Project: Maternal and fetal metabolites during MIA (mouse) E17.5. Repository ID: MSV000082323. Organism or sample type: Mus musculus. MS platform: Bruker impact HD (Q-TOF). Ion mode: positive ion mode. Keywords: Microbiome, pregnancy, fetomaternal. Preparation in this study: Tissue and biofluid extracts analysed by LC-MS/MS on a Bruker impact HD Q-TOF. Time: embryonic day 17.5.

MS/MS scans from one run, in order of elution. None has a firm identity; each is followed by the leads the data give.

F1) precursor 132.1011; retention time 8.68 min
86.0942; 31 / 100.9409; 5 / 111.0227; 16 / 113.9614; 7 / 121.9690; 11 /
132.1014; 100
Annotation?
Ion formula C6H14NO2+; adduct and structure open. A better scan would help confirm this.

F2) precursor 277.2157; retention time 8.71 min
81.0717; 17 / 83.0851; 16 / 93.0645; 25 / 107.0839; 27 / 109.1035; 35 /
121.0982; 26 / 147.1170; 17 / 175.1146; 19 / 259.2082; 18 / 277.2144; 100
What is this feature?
Ion formula C18H29O2+; adduct and structure open. Much of the strong signal is not assigned to this ion.

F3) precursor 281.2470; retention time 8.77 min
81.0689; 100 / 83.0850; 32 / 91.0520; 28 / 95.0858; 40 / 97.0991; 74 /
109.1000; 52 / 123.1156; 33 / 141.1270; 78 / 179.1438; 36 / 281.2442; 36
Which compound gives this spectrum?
Ion formula C18H33O2+; adduct and structure open.

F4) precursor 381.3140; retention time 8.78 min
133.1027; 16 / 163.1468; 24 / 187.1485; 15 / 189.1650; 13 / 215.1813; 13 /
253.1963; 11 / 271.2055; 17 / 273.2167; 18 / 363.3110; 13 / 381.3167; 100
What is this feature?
Small ions: 163.1468 C12H19+.

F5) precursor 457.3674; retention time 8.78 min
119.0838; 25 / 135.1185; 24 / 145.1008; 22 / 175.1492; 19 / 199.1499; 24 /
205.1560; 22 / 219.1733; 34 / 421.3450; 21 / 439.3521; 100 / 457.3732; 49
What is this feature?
Ion formula C30H49O3+; adduct and structure open.

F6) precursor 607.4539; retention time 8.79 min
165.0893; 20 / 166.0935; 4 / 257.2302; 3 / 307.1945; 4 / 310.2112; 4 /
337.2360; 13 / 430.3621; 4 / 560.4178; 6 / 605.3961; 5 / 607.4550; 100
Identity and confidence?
Unknown.

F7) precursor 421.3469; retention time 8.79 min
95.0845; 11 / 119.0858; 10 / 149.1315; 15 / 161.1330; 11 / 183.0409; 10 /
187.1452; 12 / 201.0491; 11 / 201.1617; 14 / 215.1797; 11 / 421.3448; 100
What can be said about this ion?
Best ion formula, uncertain: C30H45O+. A better scan would help confirm this.

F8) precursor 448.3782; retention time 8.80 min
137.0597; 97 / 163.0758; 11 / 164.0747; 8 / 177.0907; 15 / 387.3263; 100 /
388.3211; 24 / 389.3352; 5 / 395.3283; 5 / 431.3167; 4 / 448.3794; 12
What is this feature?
C28H50NO3+; most likely C28H49NO3 as [M+H]+. No structure assigned. Confidence 0.79.
Structure candidates for C28H49NO3 [M+H]+, most likely first: N-[(4-hydroxy-3-methoxyphenyl)methyl]icosanamide, CCCCCCCCCCCCCCCCCCCC(=O)NCc1ccc(O)c(OC)c1 (0.38); none of these (0.62)
Peak formulas, by exact mass: m/z 137.0597 C8H9O2+; m/z 177.0907 C11H13O2+; m/z 388.3211 C25H42NO2+; m/z 395.3283 C28H43O+; m/z 448.3794 C28H50NO3+ (precursor)

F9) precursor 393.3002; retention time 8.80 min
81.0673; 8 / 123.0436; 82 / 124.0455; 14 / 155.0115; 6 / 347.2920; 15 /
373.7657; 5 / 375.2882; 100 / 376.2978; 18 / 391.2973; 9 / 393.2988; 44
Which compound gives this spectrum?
C24H41O4+; most likely C24H40O4 as [M+H]+. No structure assigned. Confidence 0.85.
Peak formulas, by exact mass: m/z 123.0436 C7H7O2+; m/z 347.2920 C23H39O2+; m/z 375.2882 C24H39O3+; m/z 393.2988 C24H41O4+ (precursor)

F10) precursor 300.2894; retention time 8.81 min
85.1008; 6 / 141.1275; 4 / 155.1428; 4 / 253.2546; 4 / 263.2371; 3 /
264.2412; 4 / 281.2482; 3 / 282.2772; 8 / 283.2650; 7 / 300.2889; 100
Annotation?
Ion formula C18H38NO2+; adduct and structure open.

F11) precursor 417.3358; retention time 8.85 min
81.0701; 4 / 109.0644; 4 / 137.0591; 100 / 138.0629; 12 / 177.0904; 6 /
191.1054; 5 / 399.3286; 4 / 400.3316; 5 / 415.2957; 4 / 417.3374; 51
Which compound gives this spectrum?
Formula candidates: C27H45O3+, score 0.93. The first would be C27H44O3 as [M+H]+. Under C27H45O3+: main product ions: 191.1054 C12H15O2+, 177.0904 C11H13O2+, 137.0591 C8H9O2+.

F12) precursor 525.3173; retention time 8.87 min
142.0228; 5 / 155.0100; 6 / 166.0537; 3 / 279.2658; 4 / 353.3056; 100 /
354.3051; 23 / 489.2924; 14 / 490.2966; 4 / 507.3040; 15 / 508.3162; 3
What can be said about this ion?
Best ion formula, uncertain: C25H50O9P+. A better scan would help confirm this.

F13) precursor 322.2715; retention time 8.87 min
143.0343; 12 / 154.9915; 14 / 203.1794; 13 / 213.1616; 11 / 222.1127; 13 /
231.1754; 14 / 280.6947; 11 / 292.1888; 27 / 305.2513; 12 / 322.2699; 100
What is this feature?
Ion formula C18H37NNaO2+; adduct and structure open. Another ion of the same compound would help confirm this.

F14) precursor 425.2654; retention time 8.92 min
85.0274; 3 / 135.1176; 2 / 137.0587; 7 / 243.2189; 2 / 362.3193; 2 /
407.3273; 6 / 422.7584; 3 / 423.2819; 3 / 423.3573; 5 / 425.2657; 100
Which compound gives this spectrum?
Best ion formula, uncertain: C25H38NaO4+. Another ion of the same compound would help confirm this.

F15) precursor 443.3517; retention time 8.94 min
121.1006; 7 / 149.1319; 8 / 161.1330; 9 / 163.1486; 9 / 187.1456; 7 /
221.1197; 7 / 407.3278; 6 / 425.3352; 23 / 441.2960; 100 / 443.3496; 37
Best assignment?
Ion formula C29H47O3+; adduct and structure open. A better scan would help confirm this.

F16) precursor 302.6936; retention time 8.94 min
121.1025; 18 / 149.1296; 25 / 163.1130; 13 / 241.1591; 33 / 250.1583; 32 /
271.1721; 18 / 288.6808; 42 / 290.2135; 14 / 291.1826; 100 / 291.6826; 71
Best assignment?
Not annotated.

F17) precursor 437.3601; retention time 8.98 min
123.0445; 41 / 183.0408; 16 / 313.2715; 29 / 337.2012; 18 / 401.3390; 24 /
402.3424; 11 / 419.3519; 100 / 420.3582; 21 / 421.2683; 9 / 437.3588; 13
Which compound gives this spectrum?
Ion formula C27H49O4+; adduct and structure open. A better scan would help confirm this. Confidence 0.93.
Peak formulas, by exact mass: m/z 123.0445 C7H7O2+; m/z 313.2715 C19H37O3+; m/z 401.3390 C27H45O2+; m/z 419.3519 C27H47O3+; m/z 437.3588 C27H49O4+ (precursor)

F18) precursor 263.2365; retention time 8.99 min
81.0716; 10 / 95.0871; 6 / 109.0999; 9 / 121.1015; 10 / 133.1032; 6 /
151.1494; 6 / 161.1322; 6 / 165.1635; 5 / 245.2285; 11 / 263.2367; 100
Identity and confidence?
Ion formula C18H31O+; adduct and structure open. A better scan would help confirm this.

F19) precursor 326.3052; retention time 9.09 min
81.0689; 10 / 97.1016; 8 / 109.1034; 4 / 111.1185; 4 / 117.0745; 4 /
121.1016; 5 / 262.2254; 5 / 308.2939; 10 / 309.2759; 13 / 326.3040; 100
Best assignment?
Ion formula C20H40NO2+; adduct and structure open.

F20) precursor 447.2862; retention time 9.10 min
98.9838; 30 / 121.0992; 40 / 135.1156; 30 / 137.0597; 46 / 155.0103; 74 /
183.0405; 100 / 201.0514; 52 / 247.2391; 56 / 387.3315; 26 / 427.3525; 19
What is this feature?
Small ions: 137.0597 C8H9O2+, 135.1156 C10H15+.

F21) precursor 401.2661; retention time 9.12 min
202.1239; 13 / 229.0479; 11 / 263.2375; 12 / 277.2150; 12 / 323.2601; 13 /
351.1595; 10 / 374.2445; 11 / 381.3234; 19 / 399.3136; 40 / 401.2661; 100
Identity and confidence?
No confident match or formula.

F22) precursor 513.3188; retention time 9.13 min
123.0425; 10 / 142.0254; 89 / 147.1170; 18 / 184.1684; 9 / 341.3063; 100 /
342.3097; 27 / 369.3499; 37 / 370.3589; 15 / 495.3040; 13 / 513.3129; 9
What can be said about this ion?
Ion formula C24H50O9P+; adduct and structure open. A better scan would help confirm this.

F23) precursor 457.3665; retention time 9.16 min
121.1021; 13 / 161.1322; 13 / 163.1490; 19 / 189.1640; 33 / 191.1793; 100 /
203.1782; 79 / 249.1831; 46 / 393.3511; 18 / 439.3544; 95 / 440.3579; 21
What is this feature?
Tentatively Oleanolic acid, CC1(C)CCC2(C(=O)O)CCC3(C)C(=CCC4C5(C)CCC(O)C(C)(C)C5CCC43C)C2C1 or a related isomer (C30H48O3, [M+H]+). Class: Prenol lipids. Confidence 0.67.
Structure candidates for C30H48O3 [M+H]+, most likely first: Oleanolic acid, CC1(C)CCC2(C(=O)O)CCC3(C)C(=CCC4C5(C)CCC(O)C(C)(C)C5CCC43C)C2C1 (0.20); Ursolic acid, CC1CCC2(C(=O)O)CCC3(C)C(=CCC4C5(C)CCC(O)C(C)(C)C5CCC43C)C2C1C (0.12); Katonic acid, CC1(C(=O)O)CCC2(C)CCC3(C)C(=CCC4C5(C)CCC(O)C(C)(C)C5CCC43C)C2C1 (0.07); Ursolic acid (Malol), CC1CC(C(=O)O)C2CCC3(C)C(=CCC4C5(C)CCC(O)C(C)(C)C5CCC43C)C2C1C (0.05); Oleanolic Acid (Caryophyllin), CC1(C)CC(C(=O)O)C2CCC3(C)C(=CCC4C5(C)CCC(O)C(C)(C)C5CCC43C)C2C1 (0.05); none of these (0.51)
Peak formulas, by exact mass: m/z 161.1322 C12H17+; m/z 189.1640 C14H21+; m/z 191.1793 C14H23+; m/z 203.1782 C15H23+; m/z 249.1831 C16H25O2+; m/z 393.3511 C29H45+; m/z 439.3544 C30H47O2+

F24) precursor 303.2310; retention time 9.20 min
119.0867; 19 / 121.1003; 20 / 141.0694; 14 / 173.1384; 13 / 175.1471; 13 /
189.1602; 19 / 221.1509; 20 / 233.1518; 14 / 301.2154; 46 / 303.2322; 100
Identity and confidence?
Ion formula C20H31O2+; adduct and structure open.

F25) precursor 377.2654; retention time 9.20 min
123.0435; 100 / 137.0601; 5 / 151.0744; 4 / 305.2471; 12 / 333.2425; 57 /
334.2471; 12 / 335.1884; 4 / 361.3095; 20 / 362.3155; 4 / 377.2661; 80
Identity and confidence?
Best ion formula, uncertain: C21H38NaO4+. Another ion of the same compound would help confirm this. Confidence 0.54.
Peak formulas, by exact mass: m/z 123.0435 C7H7O2+; m/z 137.0601 C8H9O2+; m/z 151.0744 C9H11O2+; m/z 305.2471 C20H33O2+; m/z 377.2661 C21H38NaO4+ (precursor)

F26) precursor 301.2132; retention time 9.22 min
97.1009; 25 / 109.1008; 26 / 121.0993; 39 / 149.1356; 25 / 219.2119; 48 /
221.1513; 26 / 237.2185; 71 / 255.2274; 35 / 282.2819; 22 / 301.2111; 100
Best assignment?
Best ion formula, uncertain: C18H30NaO2+.

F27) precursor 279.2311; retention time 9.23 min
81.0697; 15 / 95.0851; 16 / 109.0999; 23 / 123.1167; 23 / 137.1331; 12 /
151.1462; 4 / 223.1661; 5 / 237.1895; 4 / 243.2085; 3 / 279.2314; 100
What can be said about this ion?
Ion formula C18H31O2+; adduct and structure open. A better scan would help confirm this. Confidence 0.98.
Peak formulas, by exact mass: m/z 81.0697 C6H9+; m/z 95.0851 C7H11+; m/z 109.0999 C8H13+; m/z 123.1167 C9H15+; m/z 279.2314 C18H31O2+ (precursor)

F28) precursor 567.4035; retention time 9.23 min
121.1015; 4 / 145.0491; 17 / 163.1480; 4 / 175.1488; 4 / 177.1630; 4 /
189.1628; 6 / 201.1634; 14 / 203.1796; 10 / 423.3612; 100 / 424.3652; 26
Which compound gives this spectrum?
Best ion formula, uncertain: C36H55O5+. Class: Prenol lipids. Confidence 0.88.
Structure candidates for C36H56O6 [M+H-H2O]+, most likely first: CC1=C(O)C(=O)CC(OC2CC(C)(C)CC3C4=CCC5C6(C)CCC(O)C(C)(CO)C6CCC5(C)C4(C)CCC23C)O1 (0.14); none of these (0.86)
Peak formulas, by exact mass: m/z 121.1015 C9H13+; m/z 145.0491 C6H9O4+; m/z 163.1480 C12H19+; m/z 177.1630 C13H21+; m/z 189.1628 C14H21+; m/z 201.1634 C15H21+; m/z 203.1796 C15H23+; m/z 423.3612 C30H47O+

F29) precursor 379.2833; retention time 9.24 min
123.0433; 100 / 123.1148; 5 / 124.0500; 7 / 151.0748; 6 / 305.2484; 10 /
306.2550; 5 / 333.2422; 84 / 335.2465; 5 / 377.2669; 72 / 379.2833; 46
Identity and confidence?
C23H39O4+; most likely C23H38O4 as [M+H]+. No structure assigned. Confidence 0.82.
Peak formulas, by exact mass: m/z 123.0433 C7H7O2+; m/z 151.0748 C9H11O2+; m/z 333.2422 C21H33O3+; m/z 379.2833 C23H39O4+ (precursor)

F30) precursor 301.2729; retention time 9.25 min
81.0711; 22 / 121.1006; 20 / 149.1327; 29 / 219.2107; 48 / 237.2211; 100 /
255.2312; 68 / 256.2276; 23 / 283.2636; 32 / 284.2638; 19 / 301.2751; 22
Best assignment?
Best ion formula, uncertain: C18H37O3+. Another ion of the same compound would help confirm this. Confidence 0.85.
Peak formulas, by exact mass: m/z 121.1006 C9H13+; m/z 149.1327 C11H17+; m/z 219.2107 C16H27+; m/z 237.2211 C16H29O+; m/z 255.2312 C16H31O2+; m/z 301.2751 C18H37O3+ (precursor)

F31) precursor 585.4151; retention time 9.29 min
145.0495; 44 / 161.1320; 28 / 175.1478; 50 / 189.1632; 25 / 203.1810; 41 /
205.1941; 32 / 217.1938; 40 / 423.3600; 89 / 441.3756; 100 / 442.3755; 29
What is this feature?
Best ion formula, uncertain: C36H57O6+. Confidence 0.86.
Peak formulas, by exact mass: m/z 145.0495 C6H9O4+; m/z 161.1320 C12H17+; m/z 175.1478 C13H19+; m/z 189.1632 C14H21+; m/z 205.1941 C15H25+; m/z 217.1938 C16H25+; m/z 423.3600 C30H47O+

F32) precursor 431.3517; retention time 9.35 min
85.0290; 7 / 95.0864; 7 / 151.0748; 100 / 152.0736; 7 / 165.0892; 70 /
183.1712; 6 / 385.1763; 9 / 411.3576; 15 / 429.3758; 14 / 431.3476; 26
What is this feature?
Best ion formula, uncertain: C28H47O3+. Confidence 0.77.
Peak formulas, by exact mass: m/z 85.0290 C4H5O2+; m/z 151.0748 C9H11O2+; m/z 431.3476 C28H47O3+ (precursor)

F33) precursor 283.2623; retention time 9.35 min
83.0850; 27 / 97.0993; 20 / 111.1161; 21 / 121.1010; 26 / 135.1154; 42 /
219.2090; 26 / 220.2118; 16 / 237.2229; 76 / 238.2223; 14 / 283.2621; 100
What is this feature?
Ion formula C18H35O2+; adduct and structure open. A better scan would help confirm this. Confidence 0.95.
Peak formulas, by exact mass: m/z 83.0850 C6H11+; m/z 111.1161 C8H15+; m/z 121.1010 C9H13+; m/z 135.1154 C10H15+; m/z 219.2090 C16H27+; m/z 283.2621 C18H35O2+ (precursor)

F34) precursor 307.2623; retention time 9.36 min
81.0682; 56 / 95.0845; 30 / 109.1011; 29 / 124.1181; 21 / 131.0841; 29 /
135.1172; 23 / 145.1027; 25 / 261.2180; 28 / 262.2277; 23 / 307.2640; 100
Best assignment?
Small ions: 109.1011 C8H13+, 95.0845 C7H11+.
